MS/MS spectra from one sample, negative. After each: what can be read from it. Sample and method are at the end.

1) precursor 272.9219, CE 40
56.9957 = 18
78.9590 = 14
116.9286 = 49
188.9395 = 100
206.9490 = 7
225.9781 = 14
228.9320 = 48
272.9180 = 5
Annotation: Likely inorganic or metal-containing ion. Retention time: 16.0 min.

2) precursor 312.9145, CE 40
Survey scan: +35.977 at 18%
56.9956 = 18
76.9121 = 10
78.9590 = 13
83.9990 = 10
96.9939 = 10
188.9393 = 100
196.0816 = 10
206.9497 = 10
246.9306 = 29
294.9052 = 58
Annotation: Likely inorganic or metal-containing ion. Retention time: 16.0 min.

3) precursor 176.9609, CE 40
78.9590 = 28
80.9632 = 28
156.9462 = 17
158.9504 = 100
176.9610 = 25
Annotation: Likely inorganic or metal-containing ion. Retention time: 16.0 min.

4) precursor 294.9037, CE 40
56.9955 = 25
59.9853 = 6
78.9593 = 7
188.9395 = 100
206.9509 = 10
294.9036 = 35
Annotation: Likely inorganic or metal-containing ion. Retention time: 15.9 min.

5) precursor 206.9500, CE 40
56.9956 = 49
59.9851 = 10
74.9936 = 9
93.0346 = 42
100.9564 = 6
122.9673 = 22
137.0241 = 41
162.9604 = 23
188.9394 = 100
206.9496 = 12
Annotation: Likely inorganic or metal-containing ion. Retention time: 16.0 min.

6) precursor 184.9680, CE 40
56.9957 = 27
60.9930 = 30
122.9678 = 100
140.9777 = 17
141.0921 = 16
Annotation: Tentative formulas, best first: C3H6O5PS- (68% of fragment height). The spectrum may be mixed. Retention time: 15.9 min.

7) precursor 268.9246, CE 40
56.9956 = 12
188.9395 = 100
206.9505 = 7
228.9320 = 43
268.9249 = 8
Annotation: Likely inorganic or metal-containing ion. Retention time: 15.9 min.

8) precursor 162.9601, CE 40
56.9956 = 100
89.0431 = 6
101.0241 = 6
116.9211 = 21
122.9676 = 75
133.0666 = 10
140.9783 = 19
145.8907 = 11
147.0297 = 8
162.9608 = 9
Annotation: Not annotated. The spectrum may be mixed. Retention time: 15.9 min.

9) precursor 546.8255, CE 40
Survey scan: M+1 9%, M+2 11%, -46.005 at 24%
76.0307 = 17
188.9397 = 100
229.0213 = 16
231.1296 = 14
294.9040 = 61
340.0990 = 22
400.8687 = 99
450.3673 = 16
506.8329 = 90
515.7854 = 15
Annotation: Likely inorganic or metal-containing ion. Retention time: 16.0 min.

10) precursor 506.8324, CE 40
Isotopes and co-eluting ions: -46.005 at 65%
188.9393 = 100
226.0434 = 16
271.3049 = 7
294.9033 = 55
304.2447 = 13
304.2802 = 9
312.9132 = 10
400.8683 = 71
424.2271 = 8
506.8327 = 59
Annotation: Likely inorganic or metal-containing ion. Retention time: 16.0 min.

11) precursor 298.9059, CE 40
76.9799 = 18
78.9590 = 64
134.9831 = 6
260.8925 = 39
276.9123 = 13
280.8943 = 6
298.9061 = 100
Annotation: Likely inorganic or metal-containing ion. Retention time: 15.9 min.

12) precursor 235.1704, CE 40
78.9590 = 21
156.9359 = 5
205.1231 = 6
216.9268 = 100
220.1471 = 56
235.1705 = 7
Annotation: The ion is C15H23O2-. The spectrum may be mixed. Retention time: 15.9 min.

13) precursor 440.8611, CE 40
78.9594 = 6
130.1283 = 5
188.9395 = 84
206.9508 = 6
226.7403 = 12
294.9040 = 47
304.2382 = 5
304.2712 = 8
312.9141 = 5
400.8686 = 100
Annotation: Likely inorganic or metal-containing ion. Retention time: 16.0 min.

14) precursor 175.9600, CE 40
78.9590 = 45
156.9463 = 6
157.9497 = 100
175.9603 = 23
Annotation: Best ion formula, uncertain: CH5O6P2-. The selected precursor is its M+1 isotope peak. Retention time: 16.0 min.

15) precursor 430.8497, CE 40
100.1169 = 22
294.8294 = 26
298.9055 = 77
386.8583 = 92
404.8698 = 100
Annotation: Likely inorganic or metal-containing ion. Retention time: 15.9 min.

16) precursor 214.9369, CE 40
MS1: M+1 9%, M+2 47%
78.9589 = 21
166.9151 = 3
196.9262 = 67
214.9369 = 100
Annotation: Likely inorganic or metal-containing ion. Retention time: 15.9 min.

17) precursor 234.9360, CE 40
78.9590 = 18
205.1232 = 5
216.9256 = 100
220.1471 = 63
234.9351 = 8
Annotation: Likely inorganic or metal-containing ion. The spectrum may be mixed. Retention time: 16.0 min.

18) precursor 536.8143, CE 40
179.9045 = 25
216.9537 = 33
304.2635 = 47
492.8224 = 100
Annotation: Likely inorganic or metal-containing ion. Retention time: 15.9 min.

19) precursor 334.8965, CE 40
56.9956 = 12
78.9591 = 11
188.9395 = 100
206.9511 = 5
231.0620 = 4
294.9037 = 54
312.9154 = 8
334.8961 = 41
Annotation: Likely inorganic or metal-containing ion. Retention time: 15.9 min.

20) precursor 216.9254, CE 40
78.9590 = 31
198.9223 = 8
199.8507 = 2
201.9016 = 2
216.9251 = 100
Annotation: Likely inorganic or metal-containing ion. Retention time: 15.9 min.

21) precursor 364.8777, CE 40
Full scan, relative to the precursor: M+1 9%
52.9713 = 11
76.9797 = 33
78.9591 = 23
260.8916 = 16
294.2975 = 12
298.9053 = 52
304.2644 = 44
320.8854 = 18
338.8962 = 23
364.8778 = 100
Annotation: Likely inorganic or metal-containing ion. Retention time: 15.9 min.

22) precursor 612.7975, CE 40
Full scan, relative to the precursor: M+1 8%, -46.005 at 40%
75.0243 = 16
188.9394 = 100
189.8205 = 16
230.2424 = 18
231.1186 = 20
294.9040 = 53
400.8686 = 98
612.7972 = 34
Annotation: Likely inorganic or metal-containing ion. Retention time: 16.0 min.

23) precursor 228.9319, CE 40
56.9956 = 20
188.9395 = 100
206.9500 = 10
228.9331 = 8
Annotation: Likely inorganic or metal-containing ion. Retention time: 15.9 min.

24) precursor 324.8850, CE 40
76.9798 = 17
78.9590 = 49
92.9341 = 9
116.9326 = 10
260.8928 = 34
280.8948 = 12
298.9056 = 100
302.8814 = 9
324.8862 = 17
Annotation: Likely inorganic or metal-containing ion. Retention time: 15.9 min.

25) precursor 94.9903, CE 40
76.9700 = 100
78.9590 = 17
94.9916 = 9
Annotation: Best ion formula, uncertain: CH4O3P-. Much of the strong signal is not assigned to this ion. The spectrum may be mixed. Retention time: 16.0 min.

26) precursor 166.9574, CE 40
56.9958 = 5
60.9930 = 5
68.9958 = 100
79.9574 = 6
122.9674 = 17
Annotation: Likely inorganic or metal-containing ion. This scan alone may not settle the call. The spectrum may be mixed. Retention time: 15.9 min.

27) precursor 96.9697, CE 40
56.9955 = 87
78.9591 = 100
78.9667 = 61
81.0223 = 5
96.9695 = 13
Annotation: Likely inorganic or metal-containing ion. The spectrum may be mixed. Retention time: 16.0 min.

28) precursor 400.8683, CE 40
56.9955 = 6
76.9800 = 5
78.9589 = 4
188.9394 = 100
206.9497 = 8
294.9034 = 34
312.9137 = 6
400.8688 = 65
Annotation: Likely inorganic or metal-containing ion. Retention time: 15.9 min.

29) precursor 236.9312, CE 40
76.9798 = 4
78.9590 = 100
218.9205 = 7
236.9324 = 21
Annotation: Likely inorganic or metal-containing ion. Retention time: 16.0 min.

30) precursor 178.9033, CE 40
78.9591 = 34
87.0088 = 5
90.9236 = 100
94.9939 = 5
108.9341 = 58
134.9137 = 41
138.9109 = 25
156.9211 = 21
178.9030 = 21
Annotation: Likely inorganic or metal-containing ion. Retention time: 15.9 min.

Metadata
Acquired on: Thermo Q Exactive HF-X Orbitrap
Study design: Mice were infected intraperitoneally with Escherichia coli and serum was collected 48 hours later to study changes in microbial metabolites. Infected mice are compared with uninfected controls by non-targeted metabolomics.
Method: negative ion data-dependent MS/MS
Run type: pooled QC
This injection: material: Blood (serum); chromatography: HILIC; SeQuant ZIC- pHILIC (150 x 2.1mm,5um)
Data set: Aromatic Microbial Metabolite Hippuric Acid Potentiates Pro-Inflammatory Responses in Macrophages through TLR-MyD88 Signaling and Lipid Remodeling - Non-targeted metabolomics of C57BL/6 mice infected with Escherichia coli
Repository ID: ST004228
